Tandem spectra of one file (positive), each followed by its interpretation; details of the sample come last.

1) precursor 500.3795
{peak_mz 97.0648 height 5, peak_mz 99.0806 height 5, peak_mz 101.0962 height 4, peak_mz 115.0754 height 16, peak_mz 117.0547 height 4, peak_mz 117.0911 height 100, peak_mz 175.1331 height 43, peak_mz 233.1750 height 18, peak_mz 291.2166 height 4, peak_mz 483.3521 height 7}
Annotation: Main product ions: 233.1750 C12H25O4+, 175.1331 C9H19O3+, 117.0911 C6H13O2+. Likely PPG (8), CC(O)COC(C)COC(C)COC(C)COC(C)COC(C)COC(C)COC(C)CO (C24H50O9, [M+NH4]+). Class: Organooxygen compounds. (p = 0.74). Elutes at 460 s.
Possible structures for C24H50O9 [M+NH4]+ (probability): PPG (8), CC(O)COC(C)COC(C)COC(C)COC(C)COC(C)COC(C)COC(C)CO, p=0.74 | OCCCOCCCOCCCOCCCOCCCOCCCOCCCOCCCO, p=0.05 | CC(O)COC(C)COC(C)COC(C)COCC(C)OCC(C)OCC(C)OCC(C)O, p=0.04 | none of these, p=0.17

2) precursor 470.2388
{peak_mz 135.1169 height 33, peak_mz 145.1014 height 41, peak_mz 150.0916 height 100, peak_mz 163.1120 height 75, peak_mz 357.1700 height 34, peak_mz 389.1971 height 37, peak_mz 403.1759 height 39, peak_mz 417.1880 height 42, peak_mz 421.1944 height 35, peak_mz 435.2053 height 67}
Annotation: Composition C23H36NO9+; not identified further. A better scan would help confirm this. (p = 0.96). Elutes at 433 s.

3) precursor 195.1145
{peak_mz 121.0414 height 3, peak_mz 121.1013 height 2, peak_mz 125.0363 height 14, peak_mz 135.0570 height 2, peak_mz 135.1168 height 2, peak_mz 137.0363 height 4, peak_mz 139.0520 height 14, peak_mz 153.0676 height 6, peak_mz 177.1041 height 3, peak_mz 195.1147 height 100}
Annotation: [M+H]+ of C8H19O3P; a weak lead is Octylphosphonic acid, CCCCCCCCP(=O)(O)O or something close to it. Class: Organic phosphonic acids and derivatives. (p = 0.63). Elutes at 405 s.
Possible structures for C8H19O3P [M+H]+ (probability): Octylphosphonic acid, CCCCCCCCP(=O)(O)O, p=0.43 | none of these, p=0.57

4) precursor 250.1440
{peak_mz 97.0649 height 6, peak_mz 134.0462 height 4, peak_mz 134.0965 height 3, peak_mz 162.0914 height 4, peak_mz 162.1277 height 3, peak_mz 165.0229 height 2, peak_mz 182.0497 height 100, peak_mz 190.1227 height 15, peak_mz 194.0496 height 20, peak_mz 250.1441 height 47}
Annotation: Composition C14H20NO3+; not identified further. A better scan would help confirm this. Some main peaks are unassigned, so the spectrum may be mixed. Elutes at 417 s.

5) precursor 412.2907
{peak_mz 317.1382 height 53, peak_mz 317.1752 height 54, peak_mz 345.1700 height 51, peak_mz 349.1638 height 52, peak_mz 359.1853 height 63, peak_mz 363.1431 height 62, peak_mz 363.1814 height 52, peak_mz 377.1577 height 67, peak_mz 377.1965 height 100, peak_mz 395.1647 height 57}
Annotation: Ion formula probably C19H42NO8+. Some main peaks are unassigned, so the spectrum may be mixed. Elutes at 463 s.

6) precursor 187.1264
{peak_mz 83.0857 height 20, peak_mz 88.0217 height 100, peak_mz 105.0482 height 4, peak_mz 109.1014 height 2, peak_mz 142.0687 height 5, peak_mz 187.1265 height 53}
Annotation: Fragments: 142.0687 C7H12NS+, 88.0217 C3H6NS+, 83.0857 C6H11+. Likely 3-cyclohexyl-1,1-dimethylthiourea, CN(C)C(=S)NC1CCCCC1 (C9H18N2S, [M+H]+). (p = 0.76). Elutes at 432 s.
Possible structures for C9H18N2S [M+H]+ (probability): 3-cyclohexyl-1,1-dimethylthiourea, CN(C)C(=S)NC1CCCCC1, p=0.76 | none of these, p=0.24

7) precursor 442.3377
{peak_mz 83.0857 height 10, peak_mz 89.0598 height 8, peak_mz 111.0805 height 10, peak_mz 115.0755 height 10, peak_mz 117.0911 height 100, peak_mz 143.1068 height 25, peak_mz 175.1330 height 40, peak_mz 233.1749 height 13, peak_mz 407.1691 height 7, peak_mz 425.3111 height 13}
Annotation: Peaks explained: 425.3111 C21H45O8+, 233.1749 C12H25O4+, 175.1330 C9H19O3+, 143.1068 C8H15O2+, 117.0911 C6H13O2+, 111.0805 C7H11O+. Likely PPG (7), CC(O)COC(C)COC(C)COC(C)COC(C)COC(C)COC(C)CO (C21H44O8, [M+NH4]+). Class: Organooxygen compounds. (p = 0.71). Elutes at 413 s.
Possible structures for C21H44O8 [M+NH4]+ (probability): PPG (7), CC(O)COC(C)COC(C)COC(C)COC(C)COC(C)COC(C)CO, p=0.71 | CC(O)COCC(C)OCC(C)OCC(C)OCC(C)OCC(C)OCC(C)O, p=0.04 | none of these, p=0.25

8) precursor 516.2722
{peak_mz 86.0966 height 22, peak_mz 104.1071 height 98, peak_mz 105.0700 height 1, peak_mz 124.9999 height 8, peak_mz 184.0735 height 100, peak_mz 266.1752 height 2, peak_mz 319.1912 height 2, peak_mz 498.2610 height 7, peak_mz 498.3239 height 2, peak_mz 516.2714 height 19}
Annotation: Fragment formulas: 498.2610 C25H41NO7P+, 184.0735 C5H15NO4P+, 124.9999 C2H6O4P+, 104.1071 C5H14NO+, 86.0966 C5H12N+. Tentatively the lipid LPC 17:5;O (C25H42NO8P, [M+H]+). (p = 0.75). Elutes at 439 s.

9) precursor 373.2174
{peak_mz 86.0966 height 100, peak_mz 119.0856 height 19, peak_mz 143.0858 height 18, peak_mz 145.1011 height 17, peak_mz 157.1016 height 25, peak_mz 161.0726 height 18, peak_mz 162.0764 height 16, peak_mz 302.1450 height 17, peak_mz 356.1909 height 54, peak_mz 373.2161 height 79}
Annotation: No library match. Ranked ion formulas (unconfirmed): C14H33N2O9+ (83% of fragment height). Neutral losses: NH3 to 356.1909. Fragments with one fitting formula: 157.1016 C12H13+, 119.0856 C9H11+, 86.0966 C5H12N+. Elutes at 430 s.

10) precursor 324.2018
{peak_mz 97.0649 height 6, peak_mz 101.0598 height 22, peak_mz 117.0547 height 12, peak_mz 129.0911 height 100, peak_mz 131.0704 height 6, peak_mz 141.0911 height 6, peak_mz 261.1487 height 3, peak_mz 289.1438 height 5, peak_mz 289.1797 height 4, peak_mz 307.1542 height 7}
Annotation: Assigned ions: 141.0911 C8H13O2+, 131.0704 C6H11O3+, 129.0911 C7H13O2+, 117.0547 C5H9O3+, 101.0598 C5H9O2+, 97.0649 C6H9O+. C14H30NO7+; most likely C14H26O7 as [M+NH4]+. No structure assigned. (p = 0.88). Elutes at 423 s.

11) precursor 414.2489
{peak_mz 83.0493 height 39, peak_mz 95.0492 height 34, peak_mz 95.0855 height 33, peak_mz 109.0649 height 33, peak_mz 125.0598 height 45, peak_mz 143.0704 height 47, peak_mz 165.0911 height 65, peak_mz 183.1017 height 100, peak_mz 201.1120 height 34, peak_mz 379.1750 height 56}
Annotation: Fragments: 183.1017 C10H15O3+, 165.0911 C10H13O2+. C21H36NO7+; most likely C21H35NO7 as [M+H]+. No structure assigned. (p = 0.87). Elutes at 407 s.

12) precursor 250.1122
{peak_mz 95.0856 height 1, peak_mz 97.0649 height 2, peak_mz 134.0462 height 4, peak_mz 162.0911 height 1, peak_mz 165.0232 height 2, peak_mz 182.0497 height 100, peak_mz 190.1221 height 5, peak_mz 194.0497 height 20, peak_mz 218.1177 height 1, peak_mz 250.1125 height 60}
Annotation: Peaks explained: 194.0497 C7H8N5S+, 182.0497 C6H8N5S+. Likely N-(3-methylbut-2-enyl)-2-methylsulfanyl-7H-purin-6-amine, CSc1nc(NCC=C(C)C)c2[nH]cnc2n1 (C11H15N5S, [M+H]+). Class: Imidazopyrimidines. (p = 0.76). Elutes at 419 s.
Possible structures for C11H15N5S [M+H]+ (probability): N-(3-methylbut-2-enyl)-2-methylsulfanyl-7H-purin-6-amine, CSc1nc(NCC=C(C)C)c2[nH]cnc2n1, p=0.76 | none of these, p=0.24

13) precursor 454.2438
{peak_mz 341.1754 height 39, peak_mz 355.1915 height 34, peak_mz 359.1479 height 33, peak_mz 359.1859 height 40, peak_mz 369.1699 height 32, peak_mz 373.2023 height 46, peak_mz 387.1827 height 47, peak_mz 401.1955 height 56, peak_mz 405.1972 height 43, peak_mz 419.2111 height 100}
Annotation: Fragment formulas: 401.1955 C23H29O6+, 373.2023 C22H29O5+. C23H36NO8+; most likely C23H32O8 as [M+NH4]+. No structure assigned. (p = 0.98). Elutes at 450 s.

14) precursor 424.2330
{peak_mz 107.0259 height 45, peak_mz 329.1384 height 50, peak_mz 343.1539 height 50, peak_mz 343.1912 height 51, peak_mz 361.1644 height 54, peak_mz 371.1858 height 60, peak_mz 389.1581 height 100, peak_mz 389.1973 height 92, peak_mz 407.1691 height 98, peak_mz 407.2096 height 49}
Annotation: Assigned ions: 389.1973 C22H29O6+, 371.1858 C22H27O5+, 361.1644 C20H25O6+, 343.1912 C21H27O4+. C22H34NO7+; most likely C22H30O7 as [M+NH4]+. No structure assigned. (p = 0.87). Elutes at 424 s.

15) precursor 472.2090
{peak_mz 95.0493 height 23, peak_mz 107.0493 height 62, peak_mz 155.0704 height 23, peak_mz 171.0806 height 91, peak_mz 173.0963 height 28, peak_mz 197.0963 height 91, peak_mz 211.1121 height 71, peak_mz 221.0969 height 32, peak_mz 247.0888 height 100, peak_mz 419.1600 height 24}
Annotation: Fragment formulas: 247.0888 C15H16ClO+, 211.1121 C15H15O+, 197.0963 C14H13O+, 171.0806 C12H11O+. Ion formula probably C23H35ClNO7+. (p = 0.65). Elutes at 453 s.

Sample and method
Source given for the study: Ocean Environmental Samples
Mass spectrometer: Q Exactive
Run details: method: Q Exactive
Dataset: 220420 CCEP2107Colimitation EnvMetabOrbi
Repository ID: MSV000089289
